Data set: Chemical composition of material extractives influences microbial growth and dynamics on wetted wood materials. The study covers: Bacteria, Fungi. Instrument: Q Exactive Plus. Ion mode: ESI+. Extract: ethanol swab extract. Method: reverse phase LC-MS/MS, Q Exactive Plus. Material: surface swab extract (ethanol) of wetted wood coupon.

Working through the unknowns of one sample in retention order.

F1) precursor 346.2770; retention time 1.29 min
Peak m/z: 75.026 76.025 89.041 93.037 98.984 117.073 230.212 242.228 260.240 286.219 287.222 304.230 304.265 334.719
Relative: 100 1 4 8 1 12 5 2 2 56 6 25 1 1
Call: Unassigned.

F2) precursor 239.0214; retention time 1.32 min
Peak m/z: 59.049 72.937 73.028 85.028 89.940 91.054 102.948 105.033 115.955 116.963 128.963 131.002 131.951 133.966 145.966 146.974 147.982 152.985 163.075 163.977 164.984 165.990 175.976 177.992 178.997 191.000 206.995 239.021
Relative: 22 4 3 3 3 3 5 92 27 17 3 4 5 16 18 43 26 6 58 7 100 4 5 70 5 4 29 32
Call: Probably not a sample metabolite as such: iron adduct ion, FeC6H15O6+.

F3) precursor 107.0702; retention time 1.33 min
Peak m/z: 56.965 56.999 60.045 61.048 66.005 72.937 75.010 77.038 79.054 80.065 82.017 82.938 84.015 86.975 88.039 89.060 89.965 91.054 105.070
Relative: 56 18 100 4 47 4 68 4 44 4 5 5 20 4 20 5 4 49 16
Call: Low-mass fragments fit 89.060 C4H9O2+, 60.045 C2H6NO+.

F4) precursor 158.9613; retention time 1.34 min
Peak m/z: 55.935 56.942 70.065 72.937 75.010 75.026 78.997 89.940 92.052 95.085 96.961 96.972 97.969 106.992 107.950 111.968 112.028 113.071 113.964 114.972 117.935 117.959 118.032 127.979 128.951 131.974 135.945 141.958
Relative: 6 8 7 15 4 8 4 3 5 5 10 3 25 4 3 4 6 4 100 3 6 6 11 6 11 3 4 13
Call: Reads as inorganic or metal-containing ion.

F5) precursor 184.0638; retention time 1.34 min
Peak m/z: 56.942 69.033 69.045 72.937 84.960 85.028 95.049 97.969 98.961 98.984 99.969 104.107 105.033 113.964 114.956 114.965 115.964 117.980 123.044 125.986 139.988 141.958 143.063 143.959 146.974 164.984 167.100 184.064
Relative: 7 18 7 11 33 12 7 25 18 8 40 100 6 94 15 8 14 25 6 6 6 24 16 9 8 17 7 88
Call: Low-mass fragments fit 104.107 C5H14NO+, 69.045 C3H5N2+. Possible markers: 104.107 (choline).

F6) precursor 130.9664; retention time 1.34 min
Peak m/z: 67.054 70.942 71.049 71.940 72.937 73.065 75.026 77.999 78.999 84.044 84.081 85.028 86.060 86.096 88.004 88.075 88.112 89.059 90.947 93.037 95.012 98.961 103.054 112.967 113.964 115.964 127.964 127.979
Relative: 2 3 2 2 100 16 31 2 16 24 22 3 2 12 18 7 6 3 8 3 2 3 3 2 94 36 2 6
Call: Probably not a sample metabolite as such: iron adduct ion, FeC2H5NO2+.

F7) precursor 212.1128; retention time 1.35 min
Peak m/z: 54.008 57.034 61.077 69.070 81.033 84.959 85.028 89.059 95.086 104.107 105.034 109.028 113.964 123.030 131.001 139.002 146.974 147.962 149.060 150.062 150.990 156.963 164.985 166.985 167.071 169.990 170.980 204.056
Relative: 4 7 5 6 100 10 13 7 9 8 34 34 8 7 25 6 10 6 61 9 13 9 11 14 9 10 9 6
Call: Low-mass fragments fit 104.107 C5H14NO+, 89.059 C4H9O2+, 69.070 C5H9+, 57.034 C3H5O+.

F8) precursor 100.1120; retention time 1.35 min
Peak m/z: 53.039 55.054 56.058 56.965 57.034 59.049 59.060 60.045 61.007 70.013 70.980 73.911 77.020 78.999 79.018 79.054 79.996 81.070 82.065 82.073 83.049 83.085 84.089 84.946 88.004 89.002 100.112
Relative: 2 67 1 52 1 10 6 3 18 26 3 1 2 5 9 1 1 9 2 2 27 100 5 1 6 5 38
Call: Low-mass fragments fit 83.085 C6H11+, 55.054 C4H7+.

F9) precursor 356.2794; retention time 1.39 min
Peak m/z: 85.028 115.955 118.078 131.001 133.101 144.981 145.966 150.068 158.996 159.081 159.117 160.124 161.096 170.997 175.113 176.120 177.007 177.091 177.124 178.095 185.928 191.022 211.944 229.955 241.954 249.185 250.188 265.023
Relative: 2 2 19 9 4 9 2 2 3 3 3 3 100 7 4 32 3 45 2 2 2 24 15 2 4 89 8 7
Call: Not annotated.

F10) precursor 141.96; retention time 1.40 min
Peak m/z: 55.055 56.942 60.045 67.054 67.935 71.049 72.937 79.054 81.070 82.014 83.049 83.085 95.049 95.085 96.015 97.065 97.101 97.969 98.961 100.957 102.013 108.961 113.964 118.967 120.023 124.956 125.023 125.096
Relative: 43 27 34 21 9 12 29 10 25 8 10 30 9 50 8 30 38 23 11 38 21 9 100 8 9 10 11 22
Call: Probably not a sample metabolite as such: iron adduct ion, FeC3H4NO2+.

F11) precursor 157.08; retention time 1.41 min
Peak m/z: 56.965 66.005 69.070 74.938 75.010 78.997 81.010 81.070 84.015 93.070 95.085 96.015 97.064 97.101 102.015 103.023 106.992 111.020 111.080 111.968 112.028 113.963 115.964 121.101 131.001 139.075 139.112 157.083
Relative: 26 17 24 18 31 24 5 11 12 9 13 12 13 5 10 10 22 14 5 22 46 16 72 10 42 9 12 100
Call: Low-mass fragments fit 97.101 C7H13+, 69.070 C5H9+.

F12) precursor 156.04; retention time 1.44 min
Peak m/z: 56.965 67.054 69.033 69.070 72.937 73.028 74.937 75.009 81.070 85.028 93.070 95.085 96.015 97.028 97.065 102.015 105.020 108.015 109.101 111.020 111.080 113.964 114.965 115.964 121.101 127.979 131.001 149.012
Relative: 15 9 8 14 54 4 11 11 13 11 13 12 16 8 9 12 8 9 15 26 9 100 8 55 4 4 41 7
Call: Low-mass fragments fit 75.009 C2H3O3+.

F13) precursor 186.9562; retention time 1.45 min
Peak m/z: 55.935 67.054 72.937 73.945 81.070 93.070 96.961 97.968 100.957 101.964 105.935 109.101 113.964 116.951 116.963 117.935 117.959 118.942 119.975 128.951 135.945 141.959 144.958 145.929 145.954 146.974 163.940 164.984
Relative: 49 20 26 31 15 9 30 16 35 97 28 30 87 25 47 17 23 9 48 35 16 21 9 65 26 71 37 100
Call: Reads as inorganic or metal-containing ion.

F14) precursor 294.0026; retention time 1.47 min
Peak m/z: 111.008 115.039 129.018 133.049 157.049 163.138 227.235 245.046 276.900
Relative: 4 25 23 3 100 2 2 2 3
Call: Unknown.

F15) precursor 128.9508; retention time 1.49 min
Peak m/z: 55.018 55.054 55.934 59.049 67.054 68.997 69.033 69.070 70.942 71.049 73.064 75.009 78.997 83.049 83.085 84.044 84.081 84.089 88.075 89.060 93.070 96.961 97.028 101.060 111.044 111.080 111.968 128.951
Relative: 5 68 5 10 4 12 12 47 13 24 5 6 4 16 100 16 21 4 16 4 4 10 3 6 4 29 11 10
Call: Unassigned.

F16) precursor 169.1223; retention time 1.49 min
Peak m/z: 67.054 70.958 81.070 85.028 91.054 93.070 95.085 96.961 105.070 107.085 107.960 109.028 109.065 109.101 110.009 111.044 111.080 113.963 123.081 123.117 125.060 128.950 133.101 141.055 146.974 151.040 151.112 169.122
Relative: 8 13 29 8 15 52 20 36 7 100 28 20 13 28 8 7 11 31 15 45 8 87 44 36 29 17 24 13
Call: Not annotated.

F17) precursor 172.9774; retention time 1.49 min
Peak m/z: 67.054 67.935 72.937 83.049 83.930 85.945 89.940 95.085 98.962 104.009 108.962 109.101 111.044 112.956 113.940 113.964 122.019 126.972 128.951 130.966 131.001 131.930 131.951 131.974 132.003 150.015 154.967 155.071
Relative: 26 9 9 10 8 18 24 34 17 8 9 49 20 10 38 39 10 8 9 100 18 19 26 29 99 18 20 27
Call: Probably not a sample metabolite as such: iron adduct ion, FeC4H7NO3+.

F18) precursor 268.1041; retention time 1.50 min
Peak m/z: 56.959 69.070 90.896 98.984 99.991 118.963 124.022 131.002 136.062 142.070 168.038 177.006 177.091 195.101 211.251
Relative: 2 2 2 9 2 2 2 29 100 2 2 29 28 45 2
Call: Unassigned.

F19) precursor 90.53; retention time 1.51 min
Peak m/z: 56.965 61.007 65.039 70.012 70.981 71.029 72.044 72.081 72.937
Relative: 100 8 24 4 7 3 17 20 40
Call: No annotation.
